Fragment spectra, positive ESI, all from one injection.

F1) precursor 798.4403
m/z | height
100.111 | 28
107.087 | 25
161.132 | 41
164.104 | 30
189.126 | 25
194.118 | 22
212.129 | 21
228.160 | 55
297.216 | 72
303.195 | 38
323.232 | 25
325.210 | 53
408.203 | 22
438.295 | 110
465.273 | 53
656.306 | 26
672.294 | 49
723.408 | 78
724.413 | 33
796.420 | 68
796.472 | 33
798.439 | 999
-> Neutral losses: C2H5NO2 to 723.408. By mass alone: 161.132 C12H17+. RT = 392 s

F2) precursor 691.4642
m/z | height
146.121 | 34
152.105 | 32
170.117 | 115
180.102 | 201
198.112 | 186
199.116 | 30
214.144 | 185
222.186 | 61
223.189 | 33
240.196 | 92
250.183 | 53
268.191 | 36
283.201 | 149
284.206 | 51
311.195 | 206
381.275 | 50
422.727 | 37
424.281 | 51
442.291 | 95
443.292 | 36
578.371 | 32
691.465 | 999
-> Ion C37H63N4O8+, likely [M+H]+ of C37H62N4O8; structure open. A better scan would help confirm this. RT = 403 s.
Annotated peaks: 152.105 = C7H12N4+•; 170.117 = C9H16NO2+; 180.102 = C10H14NO2+; 198.112 = C10H16NO3+; 214.144 = C11H20NO3+; 222.186 = C14H24NO+; 240.196 = C14H26NO2+; 268.191 = C15H26NO3+; 283.201 = C15H27N2O3+; 311.195 = C16H27N2O4+; 381.275 = C21H37N2O4+; 424.281 = C22H38N3O5+; 442.291 = C22H40N3O6+; 578.371 = C32H52NO8+; 691.465 = C37H63N4O8+ (precursor)

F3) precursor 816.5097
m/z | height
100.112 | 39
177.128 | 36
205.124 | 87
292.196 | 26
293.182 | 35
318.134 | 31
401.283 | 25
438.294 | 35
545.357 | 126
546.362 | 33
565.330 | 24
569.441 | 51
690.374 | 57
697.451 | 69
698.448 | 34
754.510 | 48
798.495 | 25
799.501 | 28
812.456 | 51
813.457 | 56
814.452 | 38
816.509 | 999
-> Neutral losses: H2O to 798.495. By mass alone: 100.112 C6H14N+. RT = 441 s

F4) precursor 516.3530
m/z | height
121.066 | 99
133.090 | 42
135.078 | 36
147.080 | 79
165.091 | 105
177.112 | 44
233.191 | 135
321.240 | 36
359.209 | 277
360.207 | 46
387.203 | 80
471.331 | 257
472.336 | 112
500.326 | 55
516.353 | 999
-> Best ion formula, uncertain: C27H50NO8+. RT = 400 s.
Annotated peaks: 121.066 = C8H9O+; 147.080 = C10H11O+; 165.091 = C10H13O2+; 233.191 = C16H25O+; 359.209 = C18H31O7+; 387.203 = C19H31O8+; 471.331 = C26H47O7+ (loss of CH3NO); 516.353 = C27H50NO8+ (precursor)
Candidates for C27H46O8 [M+NH4]+, with the chance of each: 17% CC(C)(C)CC(C)(C)c1ccc(OCCOCCOCCOCCOCCOCCOC=O)cc1 (in silico); 83% other

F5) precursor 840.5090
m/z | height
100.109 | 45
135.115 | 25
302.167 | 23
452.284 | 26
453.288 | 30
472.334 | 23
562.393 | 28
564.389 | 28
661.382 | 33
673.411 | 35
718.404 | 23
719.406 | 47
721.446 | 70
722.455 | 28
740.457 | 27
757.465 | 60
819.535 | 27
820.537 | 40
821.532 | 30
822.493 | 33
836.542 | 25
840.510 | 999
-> Ion C43H71N5NaO10+, likely [M+Na]+ of C43H71N5O10; structure open. A better scan would help confirm this. RT = 421 s.
Annotated peaks: 822.493 = C43H69N5NaO9+ (loss of H2O)

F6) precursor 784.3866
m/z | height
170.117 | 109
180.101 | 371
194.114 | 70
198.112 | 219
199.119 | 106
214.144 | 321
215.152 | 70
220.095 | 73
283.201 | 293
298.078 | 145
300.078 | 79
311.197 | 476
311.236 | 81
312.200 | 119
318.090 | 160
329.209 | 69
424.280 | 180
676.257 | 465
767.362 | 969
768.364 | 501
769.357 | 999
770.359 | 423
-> Ion C37H63BrN5O8+, likely [M+NH4]+ of C37H59BrN4O8; structure open. RT = 409 s.
Annotated peaks: 170.117 = C9H16NO2+; 180.101 = C10H14NO2+; 194.114 = C6H16N3O4+; 198.112 = C10H16NO3+; 199.119 = C8H15N4O2+; 214.144 = C11H20NO3+; 283.201 = C15H27N2O3+; 300.078 = C18H10N3O2+; 311.197 = C16H27N2O4+; 329.209 = C16H29N2O5+; 424.280 = C22H38N3O5+; 767.362 = C37H60BrN4O8+ (loss of NH3); 768.364 = C37H61BrN4O8+•; 769.357 = C36H60BrN5O8+•
Candidates for C37H59BrN4O8 [M+NH4]+, with the chance of each: 29% Odobromoamide, CCC(C)C1C(=O)OC(C(C)C)C(=O)N2CCCC2C(=O)N(C)C(C(C)C)C(=O)OC(CCCC#CBr)C(C)C(=O)NC(C(C)C)C(=O)N1C; 71% other

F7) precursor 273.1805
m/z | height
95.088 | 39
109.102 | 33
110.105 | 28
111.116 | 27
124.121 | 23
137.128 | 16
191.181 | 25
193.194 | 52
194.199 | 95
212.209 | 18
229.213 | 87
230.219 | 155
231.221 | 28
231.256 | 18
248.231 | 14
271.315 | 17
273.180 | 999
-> By mass alone: 111.116 C8H15+, 109.102 C8H13+. RT = 430 s

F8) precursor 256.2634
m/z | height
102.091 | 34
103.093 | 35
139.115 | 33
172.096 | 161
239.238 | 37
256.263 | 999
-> Ion C16H34NO+, likely [M+H]+ of C16H33NO; structure open. RT = 433 s

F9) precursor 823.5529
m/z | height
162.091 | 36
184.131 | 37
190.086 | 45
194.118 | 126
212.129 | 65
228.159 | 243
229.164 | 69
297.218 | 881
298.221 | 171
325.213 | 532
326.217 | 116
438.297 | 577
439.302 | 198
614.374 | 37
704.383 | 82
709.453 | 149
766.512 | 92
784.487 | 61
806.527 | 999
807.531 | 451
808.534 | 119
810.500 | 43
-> Best ion formula, uncertain: C42H75N6O10+. RT = 436 s.
Annotated peaks: 190.086 = C11H12NO2+; 194.118 = C11H16NO2+; 212.129 = C11H18NO3+; 228.159 = C12H22NO3+; 297.218 = C16H29N2O3+; 806.527 = C42H72N5O10+ (loss of NH3)

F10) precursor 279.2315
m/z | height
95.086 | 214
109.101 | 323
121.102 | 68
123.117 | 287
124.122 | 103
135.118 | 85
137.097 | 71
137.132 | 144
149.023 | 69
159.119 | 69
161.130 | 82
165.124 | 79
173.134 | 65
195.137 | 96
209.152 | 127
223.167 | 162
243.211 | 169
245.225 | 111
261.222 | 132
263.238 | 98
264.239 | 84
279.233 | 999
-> The ion is C18H31O2+. RT = 446 s

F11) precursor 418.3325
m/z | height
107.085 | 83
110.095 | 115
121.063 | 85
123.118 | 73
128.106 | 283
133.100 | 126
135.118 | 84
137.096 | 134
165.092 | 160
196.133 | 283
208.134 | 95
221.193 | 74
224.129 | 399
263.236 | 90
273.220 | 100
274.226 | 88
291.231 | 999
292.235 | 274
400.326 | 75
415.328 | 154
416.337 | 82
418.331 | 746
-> Best ion formula, uncertain: C26H44NO3+. RT = 471 s.
Annotated peaks: 107.085 = C8H11+; 128.106 = C7H14NO+; 133.100 = C10H13+; 137.096 = C9H13O+; 165.092 = C10H13O2+; 196.133 = C11H18NO2+; 208.134 = C12H18NO2+; 224.129 = C12H18NO3+; 263.236 = C18H31O+; 273.220 = C19H29O+; 291.231 = C19H31O2+; 418.331 = C26H44NO3+ (precursor)

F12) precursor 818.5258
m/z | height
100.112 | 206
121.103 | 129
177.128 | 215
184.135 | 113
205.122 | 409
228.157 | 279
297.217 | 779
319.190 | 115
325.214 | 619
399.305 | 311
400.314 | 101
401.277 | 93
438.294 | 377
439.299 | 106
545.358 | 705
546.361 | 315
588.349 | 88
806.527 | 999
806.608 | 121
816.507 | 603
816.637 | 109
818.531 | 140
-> Best ion formula, uncertain: C42H76NO14+. RT = 436 s.
Annotated peaks: 100.112 = C6H14N+; 177.128 = C12H17O+; 205.122 = C13H17O2+; 319.190 = C19H27O4+; 399.305 = C30H39+; 400.314 = C30H40+•; 438.294 = C32H38O+•; 545.358 = C28H51NO9+•; 818.531 = C42H76NO14+ (precursor)

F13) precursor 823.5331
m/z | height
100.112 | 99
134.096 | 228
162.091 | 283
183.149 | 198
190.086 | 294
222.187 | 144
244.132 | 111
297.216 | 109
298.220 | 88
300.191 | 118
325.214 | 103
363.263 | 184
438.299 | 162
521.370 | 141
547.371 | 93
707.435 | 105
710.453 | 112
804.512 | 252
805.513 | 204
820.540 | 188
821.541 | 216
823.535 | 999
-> By mass alone: 134.096 C9H12N+, 100.112 C6H14N+. RT = 410 s

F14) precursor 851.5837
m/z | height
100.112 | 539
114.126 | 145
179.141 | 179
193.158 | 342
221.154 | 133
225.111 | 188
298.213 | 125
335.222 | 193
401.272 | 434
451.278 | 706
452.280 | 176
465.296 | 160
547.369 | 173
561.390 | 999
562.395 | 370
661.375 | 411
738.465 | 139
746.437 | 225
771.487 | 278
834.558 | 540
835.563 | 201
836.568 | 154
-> Tentatively Aurilide B, CCC=C(C)C1OC(=O)C(C)N(C)C(=O)C(C(C)C)NC(=O)CN(C)C(=O)C(C(C)CC)N(C)C(=O)C(C(C)C)NC(=O)C(C(C)CC)OC(=O)C(C)=CCC(O)C1C or a related isomer (C44H75N5O10, [M+NH4]+). RT = 420 s.
Annotated peaks: 100.112 = C6H14N+; 179.141 = C10H17N3+•; 193.158 = C13H21O+; 221.154 = C14H21O2+; 225.111 = C12H17O4+; 298.213 = C15H28N3O3+; 561.390 = C32H53N2O6+; 738.465 = C37H64N5O10+; 834.558 = C44H76N5O10+ (loss of NH3)
Candidates for C44H75N5O10 [M+NH4]+, with the chance of each: 13% Aurilide A, CCC=C(C)C1OC(=O)C(C)N(C)C(=O)C(C(C)C)NC(=O)CN(C)C(=O)C(CC(C)C)N(C)C(=O)C(C(C)C)NC(=O)C(C(C)CC)OC(=O)C(C)=CCC(O)C1C; 12% Aurilide B, CCC=C(C)C1OC(=O)C(C)N(C)C(=O)C(C(C)C)NC(=O)CN(C)C(=O)C(C(C)CC)N(C)C(=O)C(C(C)C)NC(=O)C(C(C)CC)OC(=O)C(C)=CCC(O)C1C; 75% other

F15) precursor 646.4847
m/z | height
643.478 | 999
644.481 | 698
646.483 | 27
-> Best ion formula, uncertain: C42H64NO4+. This ion alone may not settle the call. Some main peaks are unassigned, so the spectrum may be mixed. RT = 446 s

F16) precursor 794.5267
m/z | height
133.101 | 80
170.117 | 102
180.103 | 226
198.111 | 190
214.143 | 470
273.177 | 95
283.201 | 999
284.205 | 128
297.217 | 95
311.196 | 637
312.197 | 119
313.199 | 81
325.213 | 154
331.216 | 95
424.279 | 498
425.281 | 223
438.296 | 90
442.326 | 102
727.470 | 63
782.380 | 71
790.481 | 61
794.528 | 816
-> By mass alone: 133.101 C10H13+. RT = 442 s

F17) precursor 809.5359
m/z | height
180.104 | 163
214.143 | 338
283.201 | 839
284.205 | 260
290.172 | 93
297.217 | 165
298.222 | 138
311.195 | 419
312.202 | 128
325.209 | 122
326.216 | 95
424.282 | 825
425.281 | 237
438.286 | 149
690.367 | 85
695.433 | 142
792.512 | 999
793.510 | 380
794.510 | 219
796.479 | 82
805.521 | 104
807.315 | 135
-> Neutral losses: NH3 to 792.512. RT = 413 s

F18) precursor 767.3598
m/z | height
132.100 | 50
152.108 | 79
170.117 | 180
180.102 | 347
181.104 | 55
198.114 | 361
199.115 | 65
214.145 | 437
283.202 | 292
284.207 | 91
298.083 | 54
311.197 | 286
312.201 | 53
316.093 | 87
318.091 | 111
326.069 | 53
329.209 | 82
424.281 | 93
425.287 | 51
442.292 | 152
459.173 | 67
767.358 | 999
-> Best ion formula, uncertain: C37H60BrN4O8+. RT = 407 s.
Annotated peaks: 152.108 = C9H14NO+; 170.117 = C9H16NO2+; 180.102 = C10H14NO2+; 198.114 = C13H14N2+•; 214.145 = C11H20NO3+; 283.202 = C15H27N2O3+; 298.083 = C15H12N3O4+; 311.197 = C16H27N2O4+; 318.091 = C23H12NO+; 424.281 = C22H38N3O5+; 767.358 = C37H60BrN4O8+ (precursor)
Candidates for C37H59BrN4O8 [M+H]+, with the chance of each: 14% Odobromoamide, CCC(C)C1C(=O)OC(C(C)C)C(=O)N2CCCC2C(=O)N(C)C(C(C)C)C(=O)OC(CCCC#CBr)C(C)C(=O)NC(C(C)C)C(=O)N1C; 3% CC(C)C1NC(=O)C(C)C(CCCCC#CBr)OC(=O)C(C(C)C)N(C)C(=O)C2CCCN2C(=O)C(C(C)C)OC(=O)C(C(C)C)N(C)C1=O (in silico); 83% other

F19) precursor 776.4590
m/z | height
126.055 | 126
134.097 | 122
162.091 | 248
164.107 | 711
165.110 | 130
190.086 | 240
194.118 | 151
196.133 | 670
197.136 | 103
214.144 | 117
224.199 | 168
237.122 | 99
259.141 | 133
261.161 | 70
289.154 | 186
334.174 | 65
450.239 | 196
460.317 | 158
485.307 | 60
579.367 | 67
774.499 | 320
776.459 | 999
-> By mass alone: 134.097 C9H12N+. RT = 404 s

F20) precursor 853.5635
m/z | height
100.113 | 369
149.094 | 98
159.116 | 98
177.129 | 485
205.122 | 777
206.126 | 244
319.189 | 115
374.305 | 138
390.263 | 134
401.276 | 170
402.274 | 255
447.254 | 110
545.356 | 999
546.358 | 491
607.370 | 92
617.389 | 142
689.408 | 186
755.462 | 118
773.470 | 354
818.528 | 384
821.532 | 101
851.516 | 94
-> Neutral losses: CH4O to 821.532, H2O + NH3 to 818.528. By mass alone: 100.113 C6H14N+. RT = 459 s

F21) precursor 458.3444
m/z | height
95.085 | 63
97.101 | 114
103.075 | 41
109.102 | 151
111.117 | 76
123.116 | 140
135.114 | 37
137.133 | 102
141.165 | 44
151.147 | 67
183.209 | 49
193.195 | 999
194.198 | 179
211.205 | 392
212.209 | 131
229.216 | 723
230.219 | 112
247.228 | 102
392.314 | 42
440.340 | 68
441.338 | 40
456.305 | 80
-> By mass alone: 137.133 C10H17+, 123.116 C9H15+, 111.117 C8H15+, 109.102 C8H13+, 97.101 C7H13+, 95.085 C7H11+. RT = 444 s

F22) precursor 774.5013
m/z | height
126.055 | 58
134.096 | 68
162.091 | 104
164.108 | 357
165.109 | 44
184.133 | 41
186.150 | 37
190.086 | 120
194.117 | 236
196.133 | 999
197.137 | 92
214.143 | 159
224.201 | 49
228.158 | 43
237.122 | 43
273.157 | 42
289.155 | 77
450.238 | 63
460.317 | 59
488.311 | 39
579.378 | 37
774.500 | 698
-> By mass alone: 164.108 C10H14NO+, 134.096 C9H12N+. RT = 401 s

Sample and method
Organism: Cyanobacteria
Mass spectrometer: maXis
Study design: A library of fractions from cyanobacterial collections was profiled by LC-MS/MS for natural product discovery on plates 32, 33 and 34. Runs are fractions of different collections plus solvent blanks; no experimental groups are compared.
Project: Cyanobacteria Plate 32 33 34
